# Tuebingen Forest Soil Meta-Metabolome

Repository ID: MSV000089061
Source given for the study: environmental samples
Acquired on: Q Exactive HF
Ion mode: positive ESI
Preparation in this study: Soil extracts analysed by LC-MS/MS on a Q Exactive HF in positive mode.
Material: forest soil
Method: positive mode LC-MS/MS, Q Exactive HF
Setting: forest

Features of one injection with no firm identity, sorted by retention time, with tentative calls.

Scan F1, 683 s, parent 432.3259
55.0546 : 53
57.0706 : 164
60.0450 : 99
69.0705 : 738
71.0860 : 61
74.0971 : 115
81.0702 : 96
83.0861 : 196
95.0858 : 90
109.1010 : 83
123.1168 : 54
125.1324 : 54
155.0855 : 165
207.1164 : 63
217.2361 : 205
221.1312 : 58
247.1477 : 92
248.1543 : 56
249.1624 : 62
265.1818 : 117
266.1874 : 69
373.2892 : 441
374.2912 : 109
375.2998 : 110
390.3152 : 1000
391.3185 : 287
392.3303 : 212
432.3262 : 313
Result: Neutral losses: C2H2O to 390.3152. By mass alone: 155.0855 C12H11+, 83.0861 C6H11+, 81.0702 C6H9+.

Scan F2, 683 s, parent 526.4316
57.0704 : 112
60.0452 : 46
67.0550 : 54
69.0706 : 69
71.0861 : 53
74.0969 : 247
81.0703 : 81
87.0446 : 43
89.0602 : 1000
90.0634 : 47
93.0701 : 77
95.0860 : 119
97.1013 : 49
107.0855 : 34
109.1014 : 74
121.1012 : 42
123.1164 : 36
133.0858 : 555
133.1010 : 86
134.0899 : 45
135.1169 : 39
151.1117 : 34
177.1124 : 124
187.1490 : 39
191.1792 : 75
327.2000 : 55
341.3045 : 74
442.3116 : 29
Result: Best ion formula, uncertain: C27H60NO8+.

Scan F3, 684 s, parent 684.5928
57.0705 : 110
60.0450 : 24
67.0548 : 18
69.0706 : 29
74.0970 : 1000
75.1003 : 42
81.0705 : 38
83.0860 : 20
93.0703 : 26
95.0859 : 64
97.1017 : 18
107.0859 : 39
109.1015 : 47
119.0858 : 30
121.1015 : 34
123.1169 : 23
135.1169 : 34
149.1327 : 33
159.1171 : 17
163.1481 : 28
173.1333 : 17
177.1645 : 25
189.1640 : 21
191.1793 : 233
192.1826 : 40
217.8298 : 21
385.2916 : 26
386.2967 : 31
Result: Peaks explained: 191.1793 C14H23+, 109.1015 C8H13+, 95.0859 C7H11+, 57.0705 C4H9+. Best ion formula, uncertain: C44H78NO4+.

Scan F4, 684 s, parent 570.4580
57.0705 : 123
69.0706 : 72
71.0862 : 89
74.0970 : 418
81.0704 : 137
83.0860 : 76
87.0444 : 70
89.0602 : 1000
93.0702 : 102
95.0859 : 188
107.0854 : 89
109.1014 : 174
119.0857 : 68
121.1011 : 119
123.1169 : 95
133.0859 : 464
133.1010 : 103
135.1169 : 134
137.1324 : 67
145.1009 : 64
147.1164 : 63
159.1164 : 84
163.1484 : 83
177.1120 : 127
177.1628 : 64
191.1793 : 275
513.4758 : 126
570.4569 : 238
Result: Best ion formula, uncertain: C29H64NO9+. Likely class: Organooxygen compounds. This scan alone may not settle the call.

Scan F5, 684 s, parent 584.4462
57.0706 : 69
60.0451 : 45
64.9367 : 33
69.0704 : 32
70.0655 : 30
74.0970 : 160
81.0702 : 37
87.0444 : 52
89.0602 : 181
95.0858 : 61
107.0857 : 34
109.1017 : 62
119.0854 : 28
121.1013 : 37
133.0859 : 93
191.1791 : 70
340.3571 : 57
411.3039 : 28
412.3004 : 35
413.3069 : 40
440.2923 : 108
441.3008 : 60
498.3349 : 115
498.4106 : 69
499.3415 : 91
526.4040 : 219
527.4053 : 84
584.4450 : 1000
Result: By mass alone: 109.1017 C8H13+, 95.0858 C7H11+, 89.0602 C4H9O2+.

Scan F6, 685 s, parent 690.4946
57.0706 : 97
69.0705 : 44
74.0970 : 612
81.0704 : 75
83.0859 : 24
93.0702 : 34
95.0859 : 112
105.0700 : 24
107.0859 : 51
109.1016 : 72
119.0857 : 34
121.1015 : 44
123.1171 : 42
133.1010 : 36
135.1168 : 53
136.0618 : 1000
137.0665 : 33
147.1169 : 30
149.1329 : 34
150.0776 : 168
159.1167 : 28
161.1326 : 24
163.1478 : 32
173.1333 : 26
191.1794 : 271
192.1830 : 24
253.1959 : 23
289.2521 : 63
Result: By mass alone: 150.0776 C6H8N5+, 136.0618 C5H6N5+, 74.0970 C4H12N+. Candidate ion formulas, none certain: C41H64N5O4+ (86% of fragment height).

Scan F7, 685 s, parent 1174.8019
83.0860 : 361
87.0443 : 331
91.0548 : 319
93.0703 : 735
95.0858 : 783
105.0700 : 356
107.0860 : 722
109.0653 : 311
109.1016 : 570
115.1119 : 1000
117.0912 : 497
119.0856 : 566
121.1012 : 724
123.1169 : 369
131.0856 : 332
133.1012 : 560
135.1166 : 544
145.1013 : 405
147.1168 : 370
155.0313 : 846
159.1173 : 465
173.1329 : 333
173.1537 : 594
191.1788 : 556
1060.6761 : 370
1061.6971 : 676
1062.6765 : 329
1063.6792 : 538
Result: By mass alone: 115.1119 C7H15O+, 95.0858 C7H11+, 93.0703 C7H9+.

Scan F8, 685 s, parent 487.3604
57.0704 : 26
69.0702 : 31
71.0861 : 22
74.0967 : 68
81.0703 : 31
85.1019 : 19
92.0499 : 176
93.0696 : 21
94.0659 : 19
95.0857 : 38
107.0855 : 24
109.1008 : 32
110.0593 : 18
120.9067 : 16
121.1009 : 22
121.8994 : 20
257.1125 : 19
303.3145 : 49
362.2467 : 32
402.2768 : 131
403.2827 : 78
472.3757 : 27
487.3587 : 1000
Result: The ion is C25H52NaO7+. Another ion of the same compound would help confirm this.

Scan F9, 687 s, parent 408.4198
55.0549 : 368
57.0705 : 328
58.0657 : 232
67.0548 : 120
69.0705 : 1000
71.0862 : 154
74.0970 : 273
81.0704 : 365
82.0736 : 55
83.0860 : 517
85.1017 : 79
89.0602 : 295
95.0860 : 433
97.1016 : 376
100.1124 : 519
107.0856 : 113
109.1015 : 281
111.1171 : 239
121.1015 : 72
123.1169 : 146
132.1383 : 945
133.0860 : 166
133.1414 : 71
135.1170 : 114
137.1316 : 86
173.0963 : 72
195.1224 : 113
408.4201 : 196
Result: Best ion formula, uncertain: C27H54NO+.

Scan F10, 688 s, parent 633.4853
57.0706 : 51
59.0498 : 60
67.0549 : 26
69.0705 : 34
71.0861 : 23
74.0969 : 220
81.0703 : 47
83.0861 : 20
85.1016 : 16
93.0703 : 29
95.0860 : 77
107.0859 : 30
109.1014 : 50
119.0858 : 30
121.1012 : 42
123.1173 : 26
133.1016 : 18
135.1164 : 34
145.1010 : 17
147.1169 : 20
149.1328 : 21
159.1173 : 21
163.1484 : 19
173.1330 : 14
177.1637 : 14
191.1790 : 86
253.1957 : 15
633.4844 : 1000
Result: Ion C40H66NaO4+, likely [M+Na]+ of C40H66O4; structure open. Another ion of the same compound would help confirm this.

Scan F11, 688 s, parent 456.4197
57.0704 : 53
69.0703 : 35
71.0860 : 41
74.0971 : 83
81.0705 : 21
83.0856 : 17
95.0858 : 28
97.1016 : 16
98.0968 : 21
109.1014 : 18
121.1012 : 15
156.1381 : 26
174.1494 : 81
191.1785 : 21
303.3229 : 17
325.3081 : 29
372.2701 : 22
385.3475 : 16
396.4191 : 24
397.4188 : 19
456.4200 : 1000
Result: By mass alone: 174.1494 C9H20NO2+, 71.0860 C5H11+, 57.0704 C4H9+.

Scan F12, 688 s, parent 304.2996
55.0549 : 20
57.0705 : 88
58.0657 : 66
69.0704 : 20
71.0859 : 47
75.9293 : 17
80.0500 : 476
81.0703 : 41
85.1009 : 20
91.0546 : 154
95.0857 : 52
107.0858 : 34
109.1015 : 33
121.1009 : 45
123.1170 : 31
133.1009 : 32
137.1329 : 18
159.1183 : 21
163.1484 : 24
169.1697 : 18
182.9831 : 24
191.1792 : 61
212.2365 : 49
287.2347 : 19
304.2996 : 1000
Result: Tentatively Benzododecinium, CCCCCCCCCCCC[N+](C)(C)Cc1ccccc1 or a related isomer (C21H38N, [M]+).
Possible structures for C21H38N [M]+ (probability): Benzododecinium, CCCCCCCCCCCC[N+](C)(C)Cc1ccccc1, p=0.66; Cetylpyridinium, CCCCCCCCCCCCCCCC[n+]1ccccc1, p=0.06; none of these, p=0.28

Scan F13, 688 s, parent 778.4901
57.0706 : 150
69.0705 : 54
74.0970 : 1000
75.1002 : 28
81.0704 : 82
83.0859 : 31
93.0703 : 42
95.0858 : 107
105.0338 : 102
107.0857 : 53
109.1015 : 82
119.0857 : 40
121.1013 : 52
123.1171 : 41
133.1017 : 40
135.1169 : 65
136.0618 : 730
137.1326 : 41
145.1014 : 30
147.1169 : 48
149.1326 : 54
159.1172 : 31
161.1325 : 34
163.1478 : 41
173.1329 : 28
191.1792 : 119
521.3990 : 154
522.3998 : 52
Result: By mass alone: 136.0618 C5H6N5+, 95.0858 C7H11+, 74.0970 C4H12N+.

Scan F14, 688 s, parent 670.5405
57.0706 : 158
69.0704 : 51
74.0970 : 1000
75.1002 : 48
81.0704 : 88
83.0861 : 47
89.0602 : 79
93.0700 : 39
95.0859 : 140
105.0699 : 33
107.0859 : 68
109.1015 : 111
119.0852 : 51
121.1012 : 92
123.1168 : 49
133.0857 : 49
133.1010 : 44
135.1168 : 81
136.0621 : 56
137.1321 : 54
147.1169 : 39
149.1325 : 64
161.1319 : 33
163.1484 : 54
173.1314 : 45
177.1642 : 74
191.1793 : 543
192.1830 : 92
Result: Best ion formula, uncertain: C42H72NO5+.

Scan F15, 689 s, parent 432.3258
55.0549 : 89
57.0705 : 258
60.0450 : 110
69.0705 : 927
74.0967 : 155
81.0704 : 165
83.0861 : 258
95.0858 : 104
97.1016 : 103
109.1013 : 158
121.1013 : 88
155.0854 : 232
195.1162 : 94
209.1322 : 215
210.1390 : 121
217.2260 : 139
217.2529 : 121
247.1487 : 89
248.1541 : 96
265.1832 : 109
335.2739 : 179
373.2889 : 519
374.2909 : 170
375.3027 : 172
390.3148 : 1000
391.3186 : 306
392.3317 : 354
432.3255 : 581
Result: By mass alone: 155.0854 C12H11+, 83.0861 C6H11+, 81.0704 C6H9+.

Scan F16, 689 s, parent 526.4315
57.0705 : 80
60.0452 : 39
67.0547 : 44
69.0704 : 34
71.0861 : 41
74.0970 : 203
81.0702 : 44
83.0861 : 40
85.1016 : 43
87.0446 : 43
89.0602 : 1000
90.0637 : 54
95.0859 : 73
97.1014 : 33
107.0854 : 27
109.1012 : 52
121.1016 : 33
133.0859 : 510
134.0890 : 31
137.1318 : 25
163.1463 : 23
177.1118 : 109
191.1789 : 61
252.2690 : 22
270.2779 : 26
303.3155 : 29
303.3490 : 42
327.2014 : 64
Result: Best ion formula, uncertain: C27H60NO8+. Likely class: Organooxygen compounds.

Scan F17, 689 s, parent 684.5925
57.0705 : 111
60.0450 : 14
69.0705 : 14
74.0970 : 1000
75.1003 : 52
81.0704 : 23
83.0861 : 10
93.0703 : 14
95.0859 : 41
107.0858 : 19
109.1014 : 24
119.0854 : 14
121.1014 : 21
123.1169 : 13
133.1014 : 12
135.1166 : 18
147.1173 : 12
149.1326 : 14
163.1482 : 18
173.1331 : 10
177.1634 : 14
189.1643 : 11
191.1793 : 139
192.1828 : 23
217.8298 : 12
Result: Fragment formulas: 191.1793 C14H23+, 95.0859 C7H11+, 57.0705 C4H9+. Best ion formula, uncertain: C44H78NO4+.

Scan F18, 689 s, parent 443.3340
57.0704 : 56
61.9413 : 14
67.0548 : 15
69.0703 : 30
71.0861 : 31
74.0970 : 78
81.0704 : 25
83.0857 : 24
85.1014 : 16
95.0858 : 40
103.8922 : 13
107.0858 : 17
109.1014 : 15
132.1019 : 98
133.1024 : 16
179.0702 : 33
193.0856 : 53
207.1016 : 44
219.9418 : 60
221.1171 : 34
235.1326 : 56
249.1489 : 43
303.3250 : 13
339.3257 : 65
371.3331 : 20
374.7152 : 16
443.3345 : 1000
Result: The ion is C23H48NaO6+. Another ion of the same compound would help confirm this.

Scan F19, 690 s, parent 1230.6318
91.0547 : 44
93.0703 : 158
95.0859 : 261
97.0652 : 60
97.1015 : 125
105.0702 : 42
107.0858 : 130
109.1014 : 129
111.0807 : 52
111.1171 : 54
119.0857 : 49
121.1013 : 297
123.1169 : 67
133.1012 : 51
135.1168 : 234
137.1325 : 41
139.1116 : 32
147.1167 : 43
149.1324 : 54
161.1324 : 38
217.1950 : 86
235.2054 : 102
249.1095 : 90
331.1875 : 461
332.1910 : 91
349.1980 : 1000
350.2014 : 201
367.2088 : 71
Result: By mass alone: 107.0858 C8H11+, 95.0859 C7H11+, 93.0703 C7H9+.
